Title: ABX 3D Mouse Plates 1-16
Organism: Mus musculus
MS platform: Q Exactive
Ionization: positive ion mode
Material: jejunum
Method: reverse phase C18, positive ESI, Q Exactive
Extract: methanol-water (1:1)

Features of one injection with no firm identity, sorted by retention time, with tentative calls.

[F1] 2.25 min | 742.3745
70.066 869 C4H8N+
72.081 202 C4H10N+
84.044 92 C4H6NO+
84.081 215 C5H10N+
86.097 926 C5H12N+
110.071 999 C5H8N3+
129.102 768
155.093 82 C6H11N4O+
156.077 933 C6H10N3O2+
173.129 386 C8H17N2O2+
186.125 254 C8H16N3O2+
201.124 86 C9H17N2O3+
270.109 262 C11H16N3O5+
558.252 285 C22H36N7O10+
ID: Likely formula C31H51N9O12 ([M+H]+, ion C31H52N9O12+). A better scan would help confirm this. Confidence 0.85.

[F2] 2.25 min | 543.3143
70.066 651 C4H8N+
72.081 187 C4H10N+
84.045 104 C4H6NO+
84.081 283 C5H10N+
86.097 334 C5H12N+
101.071 57 C4H9N2O+
102.055 78 C4H8NO2+
110.072 153 C5H8N3+
116.070 77 C5H10NO2+
129.102 999
156.077 47 C6H10N3O2+
186.124 96 C8H16N3O2+
229.155 207 C11H21N2O3+
244.166 66 C11H22N3O3+
ID: Ion formula probably C24H43N6O8+. Confidence 0.89.

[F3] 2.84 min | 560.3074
70.065 999 C4H8N+
72.081 177 C4H10N+
84.081 79 C5H10N+
86.097 613 C5H12N+
98.060 79 C5H8NO+
110.072 90 C5H8N3+
120.081 160 C8H10N+
129.102 103
183.149 188 C10H19N2O+
201.124 78 C9H17N2O3+
211.144 129 C11H19N2O2+
217.134 138 C13H17N2O+
245.129 91 C14H17N2O2+
447.223 111 C22H31N4O6+
ID: Likely formula C28H41N5O7 ([M+H]+, ion C28H42N5O7+). Likely class: Polypeptides. A better scan would help confirm this. Confidence 0.91.
Structure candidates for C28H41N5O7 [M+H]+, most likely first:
  9% CC(C)C(N)C(=O)N1CCCC1C(=O)NC(Cc1ccccc1)C(=O)N1CCCC1C(=O)NC(C(=O)O)C(C)O (in silico)
  5% CC(C)C(NC(=O)C1CCCN1)C(=O)NC(Cc1ccccc1)C(=O)N1CCCC1C(=O)NC(C(=O)O)C(C)O (in silico)
  86% none of these

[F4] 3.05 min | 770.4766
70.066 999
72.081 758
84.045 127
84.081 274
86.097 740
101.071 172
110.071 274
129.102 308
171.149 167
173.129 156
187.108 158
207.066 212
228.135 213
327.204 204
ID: Fragments with one fitting formula: 171.149 C9H19N2O+, 110.071 C5H8N3+, 101.071 C4H9N2O+, 86.097 C5H12N+, 84.081 C5H10N+, 84.045 C4H6NO+, 72.081 C4H10N+, 70.066 C4H8N+. Commonly read as 110.071 (histidine immonium), 86.097 (leucine or isoleucine immonium), 84.081 (lysine or pipecolate immonium), though other structures fit. No formula scored well. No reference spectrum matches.

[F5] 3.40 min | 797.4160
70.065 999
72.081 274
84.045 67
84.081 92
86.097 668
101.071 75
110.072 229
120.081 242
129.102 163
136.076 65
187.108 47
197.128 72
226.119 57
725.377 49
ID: Fragments with one fitting formula: 136.076 C8H10NO+, 120.081 C8H10N+, 110.072 C5H8N3+, 101.071 C4H9N2O+, 86.097 C5H12N+, 84.081 C5H10N+, 84.045 C4H6NO+, 72.081 C4H10N+, 70.065 C4H8N+. Commonly read as 120.081 (phenylalanine immonium), 110.072 (histidine immonium), 86.097 (leucine or isoleucine immonium), though other structures fit. No formula scored well. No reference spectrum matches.

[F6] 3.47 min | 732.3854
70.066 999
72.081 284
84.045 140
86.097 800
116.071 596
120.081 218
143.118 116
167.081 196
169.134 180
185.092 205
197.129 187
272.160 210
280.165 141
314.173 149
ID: Fragments with one fitting formula: 169.134 C9H17N2O+, 167.081 C8H11N2O2+, 143.118 C7H15N2O+, 120.081 C8H10N+, 116.071 C5H10NO2+, 86.097 C5H12N+, 84.045 C4H6NO+, 72.081 C4H10N+, 70.066 C4H8N+. Commonly read as 120.081 (phenylalanine immonium), 86.097 (leucine or isoleucine immonium), 70.066 (proline immonium), though other structures fit. Ranked ion formulas (unconfirmed): C41H54N3O9+ (95% of fragment height). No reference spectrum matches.

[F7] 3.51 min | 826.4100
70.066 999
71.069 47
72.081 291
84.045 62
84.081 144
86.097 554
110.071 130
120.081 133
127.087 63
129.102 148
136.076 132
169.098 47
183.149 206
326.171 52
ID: Fragments with one fitting formula: 136.076 C8H10NO+, 127.087 C6H11N2O+, 120.081 C8H10N+, 110.071 C5H8N3+, 86.097 C5H12N+, 84.081 C5H10N+, 84.045 C4H6NO+, 72.081 C4H10N+, 70.066 C4H8N+. Commonly read as 86.097 (leucine or isoleucine immonium), 70.066 (proline immonium), though other structures fit. No formula scored well. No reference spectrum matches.

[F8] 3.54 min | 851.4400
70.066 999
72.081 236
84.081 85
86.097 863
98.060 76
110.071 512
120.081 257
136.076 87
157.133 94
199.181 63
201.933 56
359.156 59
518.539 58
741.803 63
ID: Fragments with one fitting formula: 157.133 C8H17N2O+, 136.076 C8H10NO+, 120.081 C8H10N+, 110.071 C5H8N3+, 98.060 C5H8NO+, 86.097 C5H12N+, 84.081 C5H10N+, 72.081 C4H10N+, 70.066 C4H8N+. Commonly read as 120.081 (phenylalanine immonium), 110.071 (histidine immonium), 86.097 (leucine or isoleucine immonium), though other structures fit. No formula scored well. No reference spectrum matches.

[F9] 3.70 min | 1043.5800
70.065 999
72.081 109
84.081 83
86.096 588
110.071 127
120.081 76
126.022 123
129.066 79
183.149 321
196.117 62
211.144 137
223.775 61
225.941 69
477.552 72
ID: Fragments with one fitting formula: 129.066 C5H9N2O2+, 120.081 C8H10N+, 110.071 C5H8N3+, 86.096 C5H12N+, 84.081 C5H10N+, 72.081 C4H10N+, 70.065 C4H8N+. Commonly read as 86.096 (leucine or isoleucine immonium), 70.065 (proline immonium), though other structures fit. No formula scored well. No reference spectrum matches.

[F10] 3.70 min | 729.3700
70.065 999 C4H8N+
72.081 234 C4H10N+
84.081 77 C5H10N+
86.097 918 C5H12N+
101.071 63 C4H9N2O+
104.053 73
110.071 136 C5H8N3+
120.081 186 C8H10N+
129.102 134
159.092 125 C10H11N2+
183.149 591 C10H19N2O+
211.144 302 C11H19N2O2+
214.098 59 C12H12N3O+
357.215 288
ID: Ion formula probably C38H49N8O7+. This ion alone may not settle the call. Confidence 0.56.

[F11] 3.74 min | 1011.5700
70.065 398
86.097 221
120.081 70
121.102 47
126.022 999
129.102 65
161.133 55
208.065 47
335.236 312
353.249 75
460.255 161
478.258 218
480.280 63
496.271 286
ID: Fragments with one fitting formula: 161.133 C12H17+, 120.081 C8H10N+, 86.097 C5H12N+, 70.065 C4H8N+. Commonly read as 86.097 (leucine or isoleucine immonium), 70.065 (proline immonium), though other structures fit. No formula scored well. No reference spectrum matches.

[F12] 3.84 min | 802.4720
70.065 999 C4H8N+
72.081 253 C4H10N+
84.044 107 C4H6NO+
84.081 288 C5H10N+
86.096 717 C5H12N+
98.060 65 C5H8NO+
110.071 129 C5H8N3+
120.081 229 C8H10N+
129.102 279
136.076 279 C8H10NO+
173.129 188 C8H17N2O2+
201.124 139 C9H17N2O3+
233.128 149 C13H17N2O2+
489.272 511 C25H37N4O6+
ID: Ion formula probably C40H64N7O10+. Confidence 0.63.

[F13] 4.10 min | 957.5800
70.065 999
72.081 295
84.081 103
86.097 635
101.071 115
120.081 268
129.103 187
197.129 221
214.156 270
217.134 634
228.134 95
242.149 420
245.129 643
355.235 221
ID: Fragments with one fitting formula: 120.081 C8H10N+, 101.071 C4H9N2O+, 86.097 C5H12N+, 84.081 C5H10N+, 72.081 C4H10N+, 70.065 C4H8N+. Commonly read as 120.081 (phenylalanine immonium), 86.097 (leucine or isoleucine immonium), 70.065 (proline immonium), though other structures fit. No formula scored well. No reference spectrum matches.

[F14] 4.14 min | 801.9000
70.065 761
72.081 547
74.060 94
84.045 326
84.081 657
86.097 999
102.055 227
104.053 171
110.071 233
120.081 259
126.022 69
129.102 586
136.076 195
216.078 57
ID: Fragments with one fitting formula: 136.076 C8H10NO+, 120.081 C8H10N+, 110.071 C5H8N3+, 102.055 C4H8NO2+, 86.097 C5H12N+, 84.081 C5H10N+, 84.045 C4H6NO+, 74.060 C3H8NO+, 72.081 C4H10N+, 70.065 C4H8N+. Commonly read as 136.076 (tyrosine immonium), 120.081 (phenylalanine immonium), 110.071 (histidine immonium), though other structures fit. No formula scored well. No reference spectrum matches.

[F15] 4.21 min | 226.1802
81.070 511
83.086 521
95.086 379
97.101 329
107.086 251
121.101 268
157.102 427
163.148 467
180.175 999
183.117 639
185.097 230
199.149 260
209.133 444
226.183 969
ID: Losses from the precursor: CH2O2 to 180.175. Fragments with one fitting formula: 163.148 C12H19+, 121.101 C9H13+, 107.086 C8H11+, 97.101 C7H13+, 95.086 C7H11+, 83.086 C6H11+, 81.070 C6H9+. No formula scored well. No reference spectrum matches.

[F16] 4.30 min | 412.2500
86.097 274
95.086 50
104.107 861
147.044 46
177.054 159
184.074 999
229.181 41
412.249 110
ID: Fragments with one fitting formula: 104.107 C5H14NO+, 95.086 C7H11+, 86.097 C5H12N+. Commonly read as 104.107 (choline), though other structures fit. No formula scored well. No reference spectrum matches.

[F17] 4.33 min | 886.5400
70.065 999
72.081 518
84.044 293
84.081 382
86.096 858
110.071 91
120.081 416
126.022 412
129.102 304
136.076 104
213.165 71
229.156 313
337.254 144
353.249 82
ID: Fragments with one fitting formula: 136.076 C8H10NO+, 120.081 C8H10N+, 110.071 C5H8N3+, 86.096 C5H12N+, 84.081 C5H10N+, 84.044 C4H6NO+, 72.081 C4H10N+, 70.065 C4H8N+. Commonly read as 120.081 (phenylalanine immonium), 86.096 (leucine or isoleucine immonium), 84.081 (lysine or pipecolate immonium), though other structures fit. No formula scored well. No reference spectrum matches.

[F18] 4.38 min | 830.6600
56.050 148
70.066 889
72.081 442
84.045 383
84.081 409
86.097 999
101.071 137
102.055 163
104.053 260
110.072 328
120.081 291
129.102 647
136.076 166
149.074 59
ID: Fragments with one fitting formula: 136.076 C8H10NO+, 120.081 C8H10N+, 110.072 C5H8N3+, 102.055 C4H8NO2+, 101.071 C4H9N2O+, 86.097 C5H12N+, 84.081 C5H10N+, 84.045 C4H6NO+, 72.081 C4H10N+, 70.066 C4H8N+, 56.050 C3H6N+. Commonly read as 136.076 (tyrosine immonium), 120.081 (phenylalanine immonium), 110.072 (histidine immonium), though other structures fit. No formula scored well. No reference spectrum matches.

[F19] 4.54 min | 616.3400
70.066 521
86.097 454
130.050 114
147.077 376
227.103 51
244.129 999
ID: Fragments with one fitting formula: 147.077 C5H11N2O3+, 130.050 C5H8NO3+, 86.097 C5H12N+, 70.066 C4H8N+. Commonly read as 86.097 (leucine or isoleucine immonium), 70.066 (proline immonium), though other structures fit. No formula scored well. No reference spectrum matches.

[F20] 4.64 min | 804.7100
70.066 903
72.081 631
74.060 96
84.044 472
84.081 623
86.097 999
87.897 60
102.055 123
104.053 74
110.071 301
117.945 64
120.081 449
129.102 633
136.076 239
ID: Fragments with one fitting formula: 136.076 C8H10NO+, 120.081 C8H10N+, 110.071 C5H8N3+, 102.055 C4H8NO2+, 86.097 C5H12N+, 84.081 C5H10N+, 84.044 C4H6NO+, 74.060 C3H8NO+, 72.081 C4H10N+, 70.066 C4H8N+. Commonly read as 136.076 (tyrosine immonium), 120.081 (phenylalanine immonium), 110.071 (histidine immonium), though other structures fit. No formula scored well. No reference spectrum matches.

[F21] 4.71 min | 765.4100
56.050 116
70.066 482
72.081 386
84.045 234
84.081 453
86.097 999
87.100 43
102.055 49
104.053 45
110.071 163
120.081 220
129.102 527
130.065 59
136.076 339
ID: Fragments with one fitting formula: 136.076 C8H10NO+, 130.065 C9H8N+, 120.081 C8H10N+, 110.071 C5H8N3+, 86.097 C5H12N+, 84.081 C5H10N+, 84.045 C4H6NO+, 72.081 C4H10N+, 70.066 C4H8N+, 56.050 C3H6N+. Commonly read as 136.076 (tyrosine immonium), 120.081 (phenylalanine immonium), 110.071 (histidine immonium), though other structures fit. No formula scored well. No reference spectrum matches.

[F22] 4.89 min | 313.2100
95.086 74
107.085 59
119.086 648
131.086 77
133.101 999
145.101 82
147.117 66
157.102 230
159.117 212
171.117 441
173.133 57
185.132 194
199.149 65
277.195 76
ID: Fragments with one fitting formula: 107.085 C8H11+, 95.086 C7H11+. No formula scored well. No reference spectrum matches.

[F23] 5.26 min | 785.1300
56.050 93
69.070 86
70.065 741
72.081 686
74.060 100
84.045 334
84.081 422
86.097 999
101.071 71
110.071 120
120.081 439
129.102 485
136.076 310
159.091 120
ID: Fragments with one fitting formula: 159.091 C10H11N2+, 136.076 C8H10NO+, 120.081 C8H10N+, 110.071 C5H8N3+, 101.071 C4H9N2O+, 86.097 C5H12N+, 84.081 C5H10N+, 84.045 C4H6NO+, 74.060 C3H8NO+, 72.081 C4H10N+, 70.065 C4H8N+, 69.070 C5H9+, 56.050 C3H6N+. Commonly read as 136.076 (tyrosine immonium), 120.081 (phenylalanine immonium), 86.097 (leucine or isoleucine immonium), though other structures fit. No formula scored well. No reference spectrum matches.

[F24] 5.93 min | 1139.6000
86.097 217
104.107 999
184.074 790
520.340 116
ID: Fragments with one fitting formula: 104.107 C5H14NO+, 86.097 C5H12N+. Commonly read as 104.107 (choline), though other structures fit. No formula scored well. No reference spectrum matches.

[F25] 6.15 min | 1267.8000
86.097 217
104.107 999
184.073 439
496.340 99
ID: Fragments with one fitting formula: 104.107 C5H14NO+, 86.097 C5H12N+. Commonly read as 104.107 (choline), though other structures fit. No formula scored well. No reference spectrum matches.

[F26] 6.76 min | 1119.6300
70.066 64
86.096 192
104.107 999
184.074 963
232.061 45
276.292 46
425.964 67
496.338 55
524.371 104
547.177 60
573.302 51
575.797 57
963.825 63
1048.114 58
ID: Fragments with one fitting formula: 104.107 C5H14NO+, 86.096 C5H12N+, 70.066 C4H8N+. Commonly read as 104.107 (choline), though other structures fit. No formula scored well. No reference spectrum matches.

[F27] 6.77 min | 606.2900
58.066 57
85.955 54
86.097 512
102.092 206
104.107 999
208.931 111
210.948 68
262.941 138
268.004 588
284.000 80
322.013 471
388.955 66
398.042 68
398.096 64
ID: Fragments with one fitting formula: 104.107 C5H14NO+, 102.092 C5H12NO+, 86.097 C5H12N+, 58.066 C3H8N+. Commonly read as 104.107 (choline), 86.097 (leucine or isoleucine immonium), though other structures fit. No formula scored well. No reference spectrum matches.

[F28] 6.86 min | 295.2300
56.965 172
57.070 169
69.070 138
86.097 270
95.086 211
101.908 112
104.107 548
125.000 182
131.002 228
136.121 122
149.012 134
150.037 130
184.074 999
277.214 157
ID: Fragments with one fitting formula: 95.086 C7H11+, 86.097 C5H12N+, 69.070 C5H9+, 57.070 C4H9+. No formula scored well. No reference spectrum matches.

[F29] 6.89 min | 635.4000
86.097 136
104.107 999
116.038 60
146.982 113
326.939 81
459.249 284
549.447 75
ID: Fragments with one fitting formula: 104.107 C5H14NO+, 86.097 C5H12N+. Commonly read as 104.107 (choline), though other structures fit. No formula scored well. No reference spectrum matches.

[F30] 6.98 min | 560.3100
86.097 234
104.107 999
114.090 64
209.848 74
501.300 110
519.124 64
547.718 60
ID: Fragments with one fitting formula: 104.107 C5H14NO+, 86.097 C5H12N+. Commonly read as 104.107 (choline), 86.097 (leucine or isoleucine immonium), though other structures fit. No formula scored well. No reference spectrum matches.

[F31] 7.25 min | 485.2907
89.060 44
91.054 155 C7H7+ benzyl/tropylium
133.101 999 C10H13+
155.010 52
183.042 102
313.273 61
ID: [M+H]+ of C29H40O6, probably CCCc1ccc(C2OC(C(O)CO)C3OC(c4ccc(CCC)cc4)OC(CCC)C3O2)cc1. Likely class: Benzene and substituted derivatives. Confidence 0.85.
Structure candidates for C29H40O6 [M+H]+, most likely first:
  85% CCCc1ccc(C2OC(C(O)CO)C3OC(c4ccc(CCC)cc4)OC(CCC)C3O2)cc1
  15% none of these
